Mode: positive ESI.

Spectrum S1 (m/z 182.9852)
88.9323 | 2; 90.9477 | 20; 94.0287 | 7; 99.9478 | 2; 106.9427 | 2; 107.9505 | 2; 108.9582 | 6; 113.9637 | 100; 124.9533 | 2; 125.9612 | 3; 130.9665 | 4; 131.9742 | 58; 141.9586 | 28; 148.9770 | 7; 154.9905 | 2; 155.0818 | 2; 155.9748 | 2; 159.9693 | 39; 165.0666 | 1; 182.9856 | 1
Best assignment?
Reads as iron adduct ion (FeC5H7N2O2+). Confidence 0.91. Retention 1.2 min.

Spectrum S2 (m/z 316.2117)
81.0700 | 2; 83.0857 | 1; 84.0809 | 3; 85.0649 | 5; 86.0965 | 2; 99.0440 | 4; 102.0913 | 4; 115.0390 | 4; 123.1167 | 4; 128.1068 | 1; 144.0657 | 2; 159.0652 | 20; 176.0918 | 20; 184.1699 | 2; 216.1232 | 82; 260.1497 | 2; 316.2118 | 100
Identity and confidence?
Tentatively COC(=O)CCC(=O)OCCN1C(C)(C)CC(O)CC1(C)C (C16H29NO5, [M+H]+). Confidence 0.66. Retention 1.2 min.
Fragment ions: 316.2118 C16H30NO5+ (precursor) | 216.1232 C10H18NO4+ | 176.0918 C7H14NO4+ | 159.0652 C7H11O4+ | 123.1167 C9H15+ | 115.0390 C5H7O3+ | 102.0913 C5H12NO+ | 99.0440 C5H7O2+ | 85.0649 C5H9O+ | 84.0809 C5H10N+
Structure candidates for C16H29NO5 [M+H]+, most likely first: COC(=O)CCC(=O)OCCN1C(C)(C)CC(O)CC1(C)C (0.66) | C=C(CC(=O)OC)OOCCN1C(C)(C)CC(O)CC1(C)C (0.06) | COC(=O)CCC(=O)OCCN1C(C)(C)CCC(O)C1(C)C (0.03) | other (0.25)

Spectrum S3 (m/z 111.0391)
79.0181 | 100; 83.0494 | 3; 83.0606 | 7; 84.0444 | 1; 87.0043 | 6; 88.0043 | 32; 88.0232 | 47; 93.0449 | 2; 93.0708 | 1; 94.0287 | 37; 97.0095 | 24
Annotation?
Formula: undetermined. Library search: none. Retention 1.2 min.

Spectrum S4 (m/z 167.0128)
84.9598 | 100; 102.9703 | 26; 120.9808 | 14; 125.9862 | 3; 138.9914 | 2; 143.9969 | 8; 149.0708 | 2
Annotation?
Reads as inorganic or metal-containing ion. Confidence 0.80. Retention 1.2 min.

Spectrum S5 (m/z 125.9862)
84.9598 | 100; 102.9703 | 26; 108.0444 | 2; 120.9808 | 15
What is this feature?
Reads as calcium adduct ion (CaC3H4NO2+). Confidence 0.65. Retention 1.3 min.

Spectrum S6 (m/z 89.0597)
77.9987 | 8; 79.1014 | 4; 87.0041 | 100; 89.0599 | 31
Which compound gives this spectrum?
Best ion formula, uncertain: C4H9O2+. A better scan would help confirm this. Retention 1.3 min.

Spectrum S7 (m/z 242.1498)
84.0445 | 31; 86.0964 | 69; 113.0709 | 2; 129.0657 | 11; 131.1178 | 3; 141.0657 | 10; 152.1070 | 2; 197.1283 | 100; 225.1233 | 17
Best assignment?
[M+H]+ of C11H19N3O3; a weak lead is CC(C)CC1NC(=O)C(CCC(N)=O)NC1=O or something close to it. Confidence 0.63. Retention 1.3 min.
Fragment ions: 225.1233 C11H17N2O3+ loss of NH3 | 197.1283 C10H17N2O2+ loss of CH3NO | 141.0657 C6H9N2O2+ | 129.0657 C5H9N2O2+ | 86.0964 C5H12N+ | 84.0445 C4H6NO+
Structure candidates for C11H19N3O3 [M+H]+, most likely first: CC(C)CC1NC(=O)C(CCC(N)=O)NC1=O (0.63) | 3-(5-butan-2-yl-3,6-dioxopiperazin-2-yl)propanamide, CCC(C)C1NC(=O)C(CCC(N)=O)NC1=O (in silico) (0.03) | other (0.34)

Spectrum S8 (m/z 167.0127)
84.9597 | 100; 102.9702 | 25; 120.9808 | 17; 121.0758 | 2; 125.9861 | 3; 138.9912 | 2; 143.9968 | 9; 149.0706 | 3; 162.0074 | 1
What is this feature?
Reads as inorganic or metal-containing ion. Confidence 0.80. Retention 1.3 min.

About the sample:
Source: Homo sapiens
Mass spectrometer: Q Exactive
Extract: methanol-water (1:1)
Clinical group: no disease reported
Material: tooth powder
Method: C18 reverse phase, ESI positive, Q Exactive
Data set: phase2 1000 teeth
Accession: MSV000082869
